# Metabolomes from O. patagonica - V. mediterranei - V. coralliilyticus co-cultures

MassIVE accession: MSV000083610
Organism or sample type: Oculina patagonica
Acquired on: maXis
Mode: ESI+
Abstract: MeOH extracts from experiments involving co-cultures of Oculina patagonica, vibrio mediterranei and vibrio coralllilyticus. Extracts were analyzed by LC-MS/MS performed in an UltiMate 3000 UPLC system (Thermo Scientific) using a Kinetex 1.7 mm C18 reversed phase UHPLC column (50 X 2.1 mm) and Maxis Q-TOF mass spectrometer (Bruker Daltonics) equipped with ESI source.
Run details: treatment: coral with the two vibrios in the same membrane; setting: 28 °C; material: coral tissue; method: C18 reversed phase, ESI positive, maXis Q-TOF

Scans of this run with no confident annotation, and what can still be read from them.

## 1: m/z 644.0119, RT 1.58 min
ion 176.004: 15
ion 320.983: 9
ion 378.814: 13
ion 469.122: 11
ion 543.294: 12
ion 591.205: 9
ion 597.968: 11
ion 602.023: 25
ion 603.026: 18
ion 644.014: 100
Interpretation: Neutral losses: C2H6O to 597.968.

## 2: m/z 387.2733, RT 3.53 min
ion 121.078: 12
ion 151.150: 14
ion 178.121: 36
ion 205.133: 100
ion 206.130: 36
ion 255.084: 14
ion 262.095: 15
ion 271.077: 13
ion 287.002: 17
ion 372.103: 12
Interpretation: Ion formula C20H36N4NaO2+; adduct and structure open. A better scan would help confirm this.
Annotated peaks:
  206.130: C11H16N3O+
  178.121: C9H17NNaO+

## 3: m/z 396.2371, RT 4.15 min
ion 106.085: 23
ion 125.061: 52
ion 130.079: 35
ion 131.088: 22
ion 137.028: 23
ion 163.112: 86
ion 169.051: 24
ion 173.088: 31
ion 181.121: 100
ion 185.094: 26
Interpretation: Best ion formula, uncertain: C21H34NO6+.

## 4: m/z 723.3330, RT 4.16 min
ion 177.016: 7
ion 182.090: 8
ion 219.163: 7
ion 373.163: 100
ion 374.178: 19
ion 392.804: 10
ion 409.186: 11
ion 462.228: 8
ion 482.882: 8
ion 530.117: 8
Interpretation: Best ion formula, uncertain: C38H52NaO12+.
Annotated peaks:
  177.016: C7H6NaO4+

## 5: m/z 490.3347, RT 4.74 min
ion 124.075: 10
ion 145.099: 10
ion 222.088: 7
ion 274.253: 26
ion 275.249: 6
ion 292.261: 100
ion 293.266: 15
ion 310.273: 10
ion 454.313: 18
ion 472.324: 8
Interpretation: Neutral losses: 2 H2O to 454.313.

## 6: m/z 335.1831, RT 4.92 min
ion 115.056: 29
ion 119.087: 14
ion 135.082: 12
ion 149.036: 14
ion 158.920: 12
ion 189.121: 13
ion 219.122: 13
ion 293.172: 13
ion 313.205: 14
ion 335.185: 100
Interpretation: Neutral losses: C2H2O to 293.172. Small ions: 135.082 C9H11O+.

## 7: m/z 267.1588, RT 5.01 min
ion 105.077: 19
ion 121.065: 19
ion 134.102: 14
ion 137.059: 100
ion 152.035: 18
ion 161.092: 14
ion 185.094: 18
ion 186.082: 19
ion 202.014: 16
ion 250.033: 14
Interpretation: Ion C15H23O4+, likely [M+H]+ of C15H22O4; structure open.

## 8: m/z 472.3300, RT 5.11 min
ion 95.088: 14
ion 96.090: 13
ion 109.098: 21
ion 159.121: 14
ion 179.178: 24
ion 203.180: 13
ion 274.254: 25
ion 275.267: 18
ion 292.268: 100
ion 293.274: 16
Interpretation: Neutral losses: C6H12O6 to 292.268.

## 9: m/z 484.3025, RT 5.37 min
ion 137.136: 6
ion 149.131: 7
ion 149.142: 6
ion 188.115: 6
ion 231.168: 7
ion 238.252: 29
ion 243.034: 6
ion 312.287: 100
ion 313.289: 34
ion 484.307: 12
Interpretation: Ion formula C22H47NO8P+; adduct and structure open.

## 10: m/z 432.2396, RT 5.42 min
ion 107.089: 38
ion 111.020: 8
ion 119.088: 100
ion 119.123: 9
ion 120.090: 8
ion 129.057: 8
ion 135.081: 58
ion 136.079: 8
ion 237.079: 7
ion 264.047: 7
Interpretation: Ion formula C24H34NO6+; adduct and structure open. Some main peaks are unassigned, so the spectrum may be mixed.

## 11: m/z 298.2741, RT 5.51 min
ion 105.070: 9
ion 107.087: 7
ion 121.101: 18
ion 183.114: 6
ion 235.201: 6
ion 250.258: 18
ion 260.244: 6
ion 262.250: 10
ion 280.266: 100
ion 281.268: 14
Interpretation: Ion formula C18H36NO2+; adduct and structure open.

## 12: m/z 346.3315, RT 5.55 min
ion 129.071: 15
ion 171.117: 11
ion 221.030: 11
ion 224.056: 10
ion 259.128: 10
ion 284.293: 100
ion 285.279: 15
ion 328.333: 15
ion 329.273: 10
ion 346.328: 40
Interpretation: Best ion formula, uncertain: C20H44NO3+.
Annotated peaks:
  346.328: precursor
  285.279: C18H37O2+ (loss of C2H7NO)
  284.293: C18H38NO+ (loss of C2H6O2)

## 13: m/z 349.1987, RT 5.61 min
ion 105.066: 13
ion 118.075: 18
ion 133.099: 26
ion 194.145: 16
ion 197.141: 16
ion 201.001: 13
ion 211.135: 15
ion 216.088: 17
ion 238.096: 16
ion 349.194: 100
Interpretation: No annotation.

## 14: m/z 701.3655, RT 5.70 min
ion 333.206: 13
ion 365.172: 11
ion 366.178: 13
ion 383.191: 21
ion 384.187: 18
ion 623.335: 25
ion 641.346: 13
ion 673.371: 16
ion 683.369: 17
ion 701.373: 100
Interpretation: Neutral losses: CO to 673.371, C2H4O2 to 641.346.

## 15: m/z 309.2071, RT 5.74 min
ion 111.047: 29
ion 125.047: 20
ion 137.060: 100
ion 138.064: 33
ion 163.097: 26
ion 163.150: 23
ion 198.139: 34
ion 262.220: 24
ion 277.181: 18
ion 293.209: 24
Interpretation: Neutral losses: CH4O to 277.181, C6H10O4 to 163.150.
